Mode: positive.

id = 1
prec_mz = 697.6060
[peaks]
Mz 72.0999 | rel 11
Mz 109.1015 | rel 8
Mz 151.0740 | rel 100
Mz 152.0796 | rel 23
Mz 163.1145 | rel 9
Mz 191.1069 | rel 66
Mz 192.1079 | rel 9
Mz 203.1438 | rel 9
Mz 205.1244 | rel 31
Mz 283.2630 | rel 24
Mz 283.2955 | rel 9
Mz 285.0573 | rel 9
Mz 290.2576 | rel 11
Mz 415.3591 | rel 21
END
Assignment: Fragments with one fitting formula: 109.1015 C8H13+. Formula: undetermined. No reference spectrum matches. tR 1149 s.

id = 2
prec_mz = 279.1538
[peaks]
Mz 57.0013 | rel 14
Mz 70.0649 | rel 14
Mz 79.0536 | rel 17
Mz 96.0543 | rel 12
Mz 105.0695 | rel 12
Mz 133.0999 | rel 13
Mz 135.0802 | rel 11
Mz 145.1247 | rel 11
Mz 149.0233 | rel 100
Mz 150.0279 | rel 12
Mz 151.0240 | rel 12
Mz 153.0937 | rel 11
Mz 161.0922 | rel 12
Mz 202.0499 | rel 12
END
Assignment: Fragments with one fitting formula: 105.0695 C8H9+, 79.0536 C6H7+, 70.0649 C4H8N+. Formula: undetermined. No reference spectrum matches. tR 1293 s.

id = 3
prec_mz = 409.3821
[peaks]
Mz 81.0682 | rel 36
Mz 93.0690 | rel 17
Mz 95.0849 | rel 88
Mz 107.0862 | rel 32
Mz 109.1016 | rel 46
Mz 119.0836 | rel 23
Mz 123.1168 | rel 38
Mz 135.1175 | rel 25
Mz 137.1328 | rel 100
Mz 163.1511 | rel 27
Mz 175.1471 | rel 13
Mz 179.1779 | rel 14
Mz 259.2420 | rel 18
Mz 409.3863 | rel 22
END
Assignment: Ion formula probably C30H49+. Estimated probability 0.89. tR 1325 s.
Peaks:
  93.0690 = C7H9+
  95.0849 = C7H11+
  107.0862 = C8H11+
  109.1016 = C8H13+
  123.1168 = C9H15+
  135.1175 = C10H15+
  137.1328 = C10H17+
  175.1471 = C13H19+
  179.1779 = C13H23+
  259.2420 = C19H31+
  409.3863 = C30H49+ (precursor)

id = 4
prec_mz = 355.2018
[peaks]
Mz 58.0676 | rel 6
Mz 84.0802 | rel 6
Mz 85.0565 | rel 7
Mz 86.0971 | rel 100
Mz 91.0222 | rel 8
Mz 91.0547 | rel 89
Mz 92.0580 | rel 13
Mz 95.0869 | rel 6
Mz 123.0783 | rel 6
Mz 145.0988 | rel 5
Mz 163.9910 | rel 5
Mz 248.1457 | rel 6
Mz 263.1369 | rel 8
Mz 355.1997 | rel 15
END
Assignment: Ion formula probably C21H27N2O3+. A better scan would help confirm this. Estimated probability 0.88. tR 1334 s.
Peaks:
  84.0802 = C5H10N+
  86.0971 = C5H12N+
  91.0547 = C7H7+
  263.1369 = C14H19N2O3+ loss of C7H8
  355.1997 = C21H27N2O3+ (precursor)

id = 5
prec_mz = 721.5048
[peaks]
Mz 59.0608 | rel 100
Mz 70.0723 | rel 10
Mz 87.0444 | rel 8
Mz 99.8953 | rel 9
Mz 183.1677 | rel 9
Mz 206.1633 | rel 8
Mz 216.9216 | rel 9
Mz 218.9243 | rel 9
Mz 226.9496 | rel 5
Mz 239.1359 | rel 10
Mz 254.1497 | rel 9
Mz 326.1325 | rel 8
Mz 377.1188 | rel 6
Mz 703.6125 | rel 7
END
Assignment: Fragments with one fitting formula: 87.0444 C4H7O2+, 59.0608 C2H7N2+. Formula: undetermined. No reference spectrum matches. tR 1393 s.

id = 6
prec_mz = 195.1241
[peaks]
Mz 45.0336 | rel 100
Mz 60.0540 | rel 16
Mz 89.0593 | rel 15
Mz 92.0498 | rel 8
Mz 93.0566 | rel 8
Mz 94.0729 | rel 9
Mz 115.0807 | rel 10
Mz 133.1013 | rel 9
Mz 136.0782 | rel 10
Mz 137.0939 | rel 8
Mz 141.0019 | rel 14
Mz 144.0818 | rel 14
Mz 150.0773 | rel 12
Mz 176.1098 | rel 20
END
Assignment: Fragments with one fitting formula: 133.1013 C10H13+, 92.0498 C6H6N+, 89.0593 C4H9O2+, 45.0336 C2H5O+. Often a marker: 89.0593 (polyethylene glycol unit); isomers are possible. Formula: undetermined. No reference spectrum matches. tR 1539 s.

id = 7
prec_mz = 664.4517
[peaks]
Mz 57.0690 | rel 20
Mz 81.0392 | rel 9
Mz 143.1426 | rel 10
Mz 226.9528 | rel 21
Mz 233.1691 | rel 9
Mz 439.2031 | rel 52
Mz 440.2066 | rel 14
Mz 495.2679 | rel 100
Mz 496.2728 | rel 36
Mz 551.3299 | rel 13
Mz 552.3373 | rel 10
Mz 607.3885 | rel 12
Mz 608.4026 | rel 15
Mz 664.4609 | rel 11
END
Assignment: Ion formula probably C42H64O4P+. What was isolated is the M+1 isotope of that ion. Estimated probability 0.67. tR 1541 s.

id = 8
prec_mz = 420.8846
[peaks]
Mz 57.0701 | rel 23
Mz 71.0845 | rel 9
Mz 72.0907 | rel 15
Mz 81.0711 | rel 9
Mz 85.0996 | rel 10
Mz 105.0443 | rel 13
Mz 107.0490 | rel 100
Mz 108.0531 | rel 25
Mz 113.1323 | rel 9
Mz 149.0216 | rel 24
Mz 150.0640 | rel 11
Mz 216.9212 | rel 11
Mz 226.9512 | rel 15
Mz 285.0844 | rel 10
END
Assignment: Fragments with one fitting formula: 113.1323 C8H17+, 105.0443 C6H5N2+, 71.0845 C5H11+, 57.0701 C4H9+. Formula: undetermined. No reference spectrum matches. tR 1605 s.

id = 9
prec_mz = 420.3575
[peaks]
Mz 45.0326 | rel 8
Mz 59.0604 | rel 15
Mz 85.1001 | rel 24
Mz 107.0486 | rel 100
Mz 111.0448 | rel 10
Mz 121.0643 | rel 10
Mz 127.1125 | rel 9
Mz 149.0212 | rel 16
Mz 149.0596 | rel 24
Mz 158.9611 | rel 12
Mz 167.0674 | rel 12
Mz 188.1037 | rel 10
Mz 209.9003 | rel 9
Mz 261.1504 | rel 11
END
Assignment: Fragments with one fitting formula: 127.1125 C8H15O+, 111.0448 C6H7O2+, 85.1001 C6H13+, 59.0604 C2H7N2+, 45.0326 C2H5O+. Candidate ion formulas, none certain: C25H46N3O2+ 0.28. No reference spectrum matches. tR 1648 s.

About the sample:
Organism: Nepenthes x ventrata
Mass spectrometer: Bruker Daltonics maXis series
Extract: non-polar (MTBE)
Treatment: untreated (no prey)
Method: diluted 1:10 injection, positive mode
Time: 72 h
Material: leaf blade
Title: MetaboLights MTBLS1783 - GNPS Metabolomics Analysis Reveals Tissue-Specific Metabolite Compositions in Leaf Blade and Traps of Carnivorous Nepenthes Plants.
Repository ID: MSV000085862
